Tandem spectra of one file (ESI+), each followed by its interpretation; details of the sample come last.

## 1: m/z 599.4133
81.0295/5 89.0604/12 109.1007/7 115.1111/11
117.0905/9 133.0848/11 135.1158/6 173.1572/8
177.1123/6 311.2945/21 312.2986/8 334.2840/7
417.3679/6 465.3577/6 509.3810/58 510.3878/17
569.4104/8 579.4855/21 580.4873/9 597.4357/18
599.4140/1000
By mass alone: 109.1007 C8H13+, 89.0604 C4H9O2+. Often a marker: 89.0604 (polyethylene glycol unit); isomers are possible. tR 8.0 min.

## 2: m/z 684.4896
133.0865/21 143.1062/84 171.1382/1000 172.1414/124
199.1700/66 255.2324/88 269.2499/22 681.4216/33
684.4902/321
Tentatively CCCCCCCC(=O)OCCOCCOCCOCCOCCOCCOCCOCCOCCOC(=O)CCCCCCC or a related isomer (C34H66O12, [M+NH4]+). Estimated probability 0.52. tR 6.3 min.
Peak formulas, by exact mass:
  684.4902 C34H70NO12+ (precursor)
  255.2324 C16H31O2+
  199.1700 C12H23O2+
  171.1382 C10H19O2+
  143.1062 C8H15O2+
Candidates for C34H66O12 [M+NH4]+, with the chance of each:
  CCCCCCCC(=O)OCCOCCOCCOCCOCCOCCOCCOCCOCCOC(=O)CCCCCCC, p=0.43
  CCCCCCCCCC(=O)OCCOCCOCCOCCOCCOCCOCCOCCOCCOC(=O)CCCCC, p=0.36
  CCCCCCCC(=O)OCCOCCOCCOCCOCCOCCOCCOCCOCCOC(=O)C(CC)CCCC, p=0.03
  other, p=0.18

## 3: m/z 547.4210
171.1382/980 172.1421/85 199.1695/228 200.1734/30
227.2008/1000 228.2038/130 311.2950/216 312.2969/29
Tentatively CCCCCCCCCCCC(=O)OCCOCCOCCOCCOCCOC(=O)CCCCCCC or a related isomer (C30H58O8, [M+H]+). Class: Glycerolipids. Estimated probability 0.70. tR 7.7 min.
Peak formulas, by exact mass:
  311.2950 C20H39O2+
  227.2008 C14H27O2+
  199.1695 C12H23O2+
  171.1382 C10H19O2+
Candidates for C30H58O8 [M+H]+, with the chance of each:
  CCCCCCCCCCCC(=O)OCCOCCOCCOCCOCCOC(=O)CCCCCCC, p=0.70
  CCCCCCCCCCCC(=O)OCCOCCOCCOCCOCCOC(=O)C(CC)CCCC, p=0.08
  other, p=0.22

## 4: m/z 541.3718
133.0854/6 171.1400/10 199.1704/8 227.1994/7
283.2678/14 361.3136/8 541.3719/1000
Best ion formula, uncertain: C28H54NaO8+. This scan alone may not settle the call. tR 7.2 min.

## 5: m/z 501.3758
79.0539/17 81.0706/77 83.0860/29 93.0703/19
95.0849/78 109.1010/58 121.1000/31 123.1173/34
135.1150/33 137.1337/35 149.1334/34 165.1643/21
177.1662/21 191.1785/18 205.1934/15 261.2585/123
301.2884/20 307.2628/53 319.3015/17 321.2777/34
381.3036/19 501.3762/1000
C26H54NaO7+; most likely C26H54O7 as [M+Na]+. No structure assigned. This ion alone may not settle the call. Estimated probability 0.76. tR 6.6 min.
Peak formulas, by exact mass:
  501.3762 C26H54NaO7+ (precursor)
  321.2777 C19H38NaO2+
  307.2628 C18H36NaO2+
  261.2585 C19H33+
  191.1785 C14H23+
  165.1643 C12H21+
  149.1334 C11H17+
  123.1173 C9H15+
  109.1010 C8H13+
  95.0849 C7H11+
  93.0703 C7H9+
  83.0860 C6H11+
  81.0706 C6H9+
  79.0539 C6H7+

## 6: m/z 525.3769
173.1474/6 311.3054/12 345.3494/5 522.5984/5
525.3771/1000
Best ion formula, uncertain: C28H54NaO7+. This ion alone may not settle the call. tR 7.8 min.

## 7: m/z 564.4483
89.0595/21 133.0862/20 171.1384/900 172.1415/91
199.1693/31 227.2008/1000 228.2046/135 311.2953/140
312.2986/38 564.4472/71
Tentatively CCCCCCCCCCCC(=O)OCCOCCOCCOCCOCCOC(=O)CCCCCCC or a related isomer (C30H58O8, [M+NH4]+). Class: Glycerolipids. Estimated probability 0.53. tR 7.7 min.
Peak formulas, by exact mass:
  564.4472 C30H62NO8+ (precursor)
  311.2953 C20H39O2+
  227.2008 C14H27O2+
  171.1384 C10H19O2+
Candidates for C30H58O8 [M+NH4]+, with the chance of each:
  CCCCCCCCCCCC(=O)OCCOCCOCCOCCOCCOC(=O)CCCCCCC, p=0.42
  CCCCCCCCCCCC(=O)OCCOCCOCCOCCOCCOC(=O)C(CC)CCCC, p=0.07
  other, p=0.51

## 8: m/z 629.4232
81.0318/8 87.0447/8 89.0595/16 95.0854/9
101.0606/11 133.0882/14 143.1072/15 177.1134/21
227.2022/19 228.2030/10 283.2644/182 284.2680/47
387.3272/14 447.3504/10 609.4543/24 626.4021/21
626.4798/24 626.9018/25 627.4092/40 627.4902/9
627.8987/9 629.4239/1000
Best ion formula, uncertain: C32H62NaO10+. Estimated probability 0.69. tR 7.1 min.
Peak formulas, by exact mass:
  629.4239 C32H62NaO10+ (precursor)
  283.2644 C18H35O2+
  177.1134 C8H17O4+
  143.1072 C8H15O2+
  101.0606 C5H9O2+
  95.0854 C7H11+
  89.0595 C4H9O2+
  87.0447 C4H7O2+
  81.0318 C3H6NaO+
Candidates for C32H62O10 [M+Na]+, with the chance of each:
  CCCCCCCCCCCC(=O)OCCOCCOCCOCCOCCOCCOCCOC(=O)CCCCC, p=0.32
  other, p=0.68

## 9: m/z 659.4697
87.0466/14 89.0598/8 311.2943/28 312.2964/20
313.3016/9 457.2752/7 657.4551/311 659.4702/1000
C34H68NaO10+; most likely C34H68O10 as [M+Na]+. No structure assigned. tR 7.7 min.

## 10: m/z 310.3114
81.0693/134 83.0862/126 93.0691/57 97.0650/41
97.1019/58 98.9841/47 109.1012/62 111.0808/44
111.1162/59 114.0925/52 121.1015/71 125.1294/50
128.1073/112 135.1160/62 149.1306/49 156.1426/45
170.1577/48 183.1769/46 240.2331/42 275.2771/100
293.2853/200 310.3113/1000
A weak lead: FA 20:1 amide, C20H39NO, [M+H]+. Estimated probability 0.58. tR 7.2 min.
Peak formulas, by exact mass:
  310.3113 C20H40NO+ (precursor)
  293.2853 C20H37O+ (NH3 lost)
  240.2331 C15H30NO+ (C5H10 lost)
  135.1160 C10H15+
  128.1073 C7H14NO+
  121.1015 C9H13+
  111.1162 C8H15+
  111.0808 C7H11O+
  109.1012 C8H13+
  97.1019 C7H13+
  97.0650 C6H9O+
  93.0691 C7H9+
  83.0862 C6H11+
  81.0693 C6H9+

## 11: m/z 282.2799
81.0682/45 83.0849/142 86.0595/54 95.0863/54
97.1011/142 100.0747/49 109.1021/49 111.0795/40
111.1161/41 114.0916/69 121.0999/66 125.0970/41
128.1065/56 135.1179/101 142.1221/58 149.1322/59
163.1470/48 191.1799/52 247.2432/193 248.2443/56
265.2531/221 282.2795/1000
A weak lead: FA 18:1 amide, C18H35NO, [M+H]+. Estimated probability 0.51. tR 6.5 min.
Peak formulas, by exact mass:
  282.2795 C18H36NO+ (precursor)
  265.2531 C18H33O+ (NH3 lost)
  247.2432 C18H31+ (H2O + NH3 lost)
  149.1322 C11H17+
  142.1221 C8H16NO+
  135.1179 C10H15+
  128.1065 C7H14NO+
  125.0970 C8H13O+
  114.0916 C6H12NO+
  111.1161 C8H15+
  111.0795 C7H11O+
  109.1021 C8H13+
  100.0747 C5H10NO+
  97.1011 C7H13+
  95.0863 C7H11+
  86.0595 C4H8NO+
  83.0849 C6H11+

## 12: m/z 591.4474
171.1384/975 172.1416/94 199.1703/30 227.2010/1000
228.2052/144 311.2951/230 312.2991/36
Likely CCCCCCCCCCCC(=O)OCCOCCOCCOCCOCCOCCOC(=O)CCCCCCC or a close isomer (C32H62O9, [M+H]+). Estimated probability 0.73. tR 7.7 min.
Peak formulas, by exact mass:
  311.2951 C20H39O2+
  227.2010 C14H27O2+
  171.1384 C10H19O2+
Candidates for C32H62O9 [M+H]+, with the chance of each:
  CCCCCCCCCCCC(=O)OCCOCCOCCOCCOCCOCCOC(=O)CCCCCCC, p=0.73
  CCCCCCCCCCCC(=O)OCCOCCOCCOCCOCCOCCOC(=O)C(CC)CCCC, p=0.03
  other, p=0.24

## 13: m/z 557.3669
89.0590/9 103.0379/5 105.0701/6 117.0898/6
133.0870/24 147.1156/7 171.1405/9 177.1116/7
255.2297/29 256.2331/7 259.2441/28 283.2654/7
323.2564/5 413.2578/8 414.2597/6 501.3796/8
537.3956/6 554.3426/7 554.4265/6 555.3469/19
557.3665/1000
Best ion formula, uncertain: C28H54NaO9+. This scan alone may not settle the call. tR 6.5 min.

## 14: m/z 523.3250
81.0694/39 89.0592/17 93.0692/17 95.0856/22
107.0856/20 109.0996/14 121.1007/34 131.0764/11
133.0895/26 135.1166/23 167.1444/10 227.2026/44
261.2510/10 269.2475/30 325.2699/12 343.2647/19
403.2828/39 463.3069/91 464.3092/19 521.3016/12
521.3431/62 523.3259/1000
Best ion formula, uncertain: C27H48NaO8+. Estimated probability 0.58. tR 6.4 min.
Peak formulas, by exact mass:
  523.3259 C27H48NaO8+ (precursor)
  463.3069 C27H43O6+ (H5NaO2 lost)
  325.2699 C18H38NaO3+
  269.2475 C17H33O2+
  135.1166 C10H15+
  121.1007 C9H13+
  107.0856 C8H11+
  95.0856 C7H11+
  93.0692 C7H9+
  81.0694 C6H9+
Candidates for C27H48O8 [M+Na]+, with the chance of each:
  2,3-diacetyloxypropyl 12-acetyloxyoctadecanoate, CCCCCCC(CCCCCCCCCCC(=O)OCC(COC(C)=O)OC(C)=O)OC(C)=O, p=0.44
  other, p=0.56

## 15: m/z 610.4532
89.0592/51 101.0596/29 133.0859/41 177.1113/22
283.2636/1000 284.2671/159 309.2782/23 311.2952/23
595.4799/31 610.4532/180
Best ion formula, uncertain: C31H64NO10+. Estimated probability 0.58. tR 7.3 min.
Peak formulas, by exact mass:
  610.4532 C31H64NO10+ (precursor)
  283.2636 C18H35O2+
  133.0859 C6H13O3+
  89.0592 C4H9O2+
Candidates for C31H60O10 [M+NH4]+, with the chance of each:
  CCCCCCCCCCCCCCCC(=O)OCCOCCOCCOCCOCCOCCOCC(=O)OC, p=0.36
  CCCCCCCCCCCCCCCC(=O)OCCOCCOCCOCCOCCOCCOCCC(=O)O, p=0.06
  other, p=0.58

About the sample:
Instrument: maXis
Run type: blank
Method: RP C18 LC-MS/MS positive, maXis qTOF
Dataset: AMG 500 antibiotics 09222016
